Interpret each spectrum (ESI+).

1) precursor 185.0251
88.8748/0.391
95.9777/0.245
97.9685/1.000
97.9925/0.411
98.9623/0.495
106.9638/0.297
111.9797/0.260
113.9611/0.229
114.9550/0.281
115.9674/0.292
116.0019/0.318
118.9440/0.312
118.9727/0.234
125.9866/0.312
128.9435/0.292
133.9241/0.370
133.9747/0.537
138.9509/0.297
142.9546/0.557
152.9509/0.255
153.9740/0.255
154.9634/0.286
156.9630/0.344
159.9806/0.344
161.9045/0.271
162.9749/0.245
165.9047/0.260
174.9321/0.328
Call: Reads as inorganic or metal-containing ion. Confidence 0.65. RT 821 s.

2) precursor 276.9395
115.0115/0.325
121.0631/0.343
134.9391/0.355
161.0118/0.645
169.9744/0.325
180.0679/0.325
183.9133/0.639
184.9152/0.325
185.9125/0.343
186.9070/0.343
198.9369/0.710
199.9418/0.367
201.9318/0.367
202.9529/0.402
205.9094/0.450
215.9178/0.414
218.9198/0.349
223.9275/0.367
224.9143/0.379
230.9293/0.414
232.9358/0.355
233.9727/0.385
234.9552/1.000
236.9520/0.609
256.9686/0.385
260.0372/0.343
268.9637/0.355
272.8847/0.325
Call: Reads as inorganic or metal-containing ion. Confidence 0.65. RT 822 s.

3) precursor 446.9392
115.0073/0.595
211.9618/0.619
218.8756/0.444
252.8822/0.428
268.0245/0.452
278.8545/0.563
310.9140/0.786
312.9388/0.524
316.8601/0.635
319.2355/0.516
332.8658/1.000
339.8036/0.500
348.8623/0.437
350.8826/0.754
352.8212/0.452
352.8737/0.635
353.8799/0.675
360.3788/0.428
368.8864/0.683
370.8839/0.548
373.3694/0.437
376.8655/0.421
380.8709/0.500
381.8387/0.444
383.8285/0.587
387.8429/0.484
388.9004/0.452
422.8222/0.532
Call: Reads as inorganic or metal-containing ion. Confidence 0.65. RT 825 s.

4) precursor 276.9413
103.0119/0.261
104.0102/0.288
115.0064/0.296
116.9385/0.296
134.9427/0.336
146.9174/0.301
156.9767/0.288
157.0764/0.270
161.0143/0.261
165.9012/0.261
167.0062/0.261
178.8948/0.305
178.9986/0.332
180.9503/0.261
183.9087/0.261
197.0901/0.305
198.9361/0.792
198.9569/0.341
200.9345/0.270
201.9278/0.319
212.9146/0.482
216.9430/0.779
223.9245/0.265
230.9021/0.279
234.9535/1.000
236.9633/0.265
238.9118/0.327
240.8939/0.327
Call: Reads as inorganic or metal-containing ion. Confidence 0.65. RT 825 s.

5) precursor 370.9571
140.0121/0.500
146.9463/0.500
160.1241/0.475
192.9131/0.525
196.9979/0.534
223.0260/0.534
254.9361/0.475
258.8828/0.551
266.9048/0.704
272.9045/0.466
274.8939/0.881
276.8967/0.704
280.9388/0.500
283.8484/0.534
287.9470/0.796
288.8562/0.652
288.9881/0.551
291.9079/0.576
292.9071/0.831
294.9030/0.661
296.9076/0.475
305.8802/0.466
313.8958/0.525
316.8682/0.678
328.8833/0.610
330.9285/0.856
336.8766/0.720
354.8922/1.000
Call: Reads as inorganic or metal-containing ion. Confidence 0.65. RT 830 s.

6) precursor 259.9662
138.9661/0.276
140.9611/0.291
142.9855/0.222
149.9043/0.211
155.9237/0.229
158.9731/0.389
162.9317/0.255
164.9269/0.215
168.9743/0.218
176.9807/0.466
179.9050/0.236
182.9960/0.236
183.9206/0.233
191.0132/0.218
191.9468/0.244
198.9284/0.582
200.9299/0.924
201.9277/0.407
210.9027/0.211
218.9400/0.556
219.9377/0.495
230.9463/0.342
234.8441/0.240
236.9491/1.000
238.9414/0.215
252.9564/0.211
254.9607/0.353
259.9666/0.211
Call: Reads as inorganic or metal-containing ion. Confidence 0.65. RT 830 s.

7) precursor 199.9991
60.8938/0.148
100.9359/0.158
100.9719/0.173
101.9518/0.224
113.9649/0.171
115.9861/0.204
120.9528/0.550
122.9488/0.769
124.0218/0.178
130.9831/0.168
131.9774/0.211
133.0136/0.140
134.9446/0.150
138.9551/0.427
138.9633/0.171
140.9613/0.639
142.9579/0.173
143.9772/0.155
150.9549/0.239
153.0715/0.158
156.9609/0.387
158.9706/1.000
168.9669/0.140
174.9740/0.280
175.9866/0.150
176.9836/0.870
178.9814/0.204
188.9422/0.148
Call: Reads as inorganic or metal-containing ion. Confidence 0.80. RT 840 s.

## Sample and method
Organism: Homo sapiens
Mass spectrometer: maXis
Preparation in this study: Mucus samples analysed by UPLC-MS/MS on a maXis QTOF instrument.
Material: sinus mucus
Project: CF sinusitis samples
Accession: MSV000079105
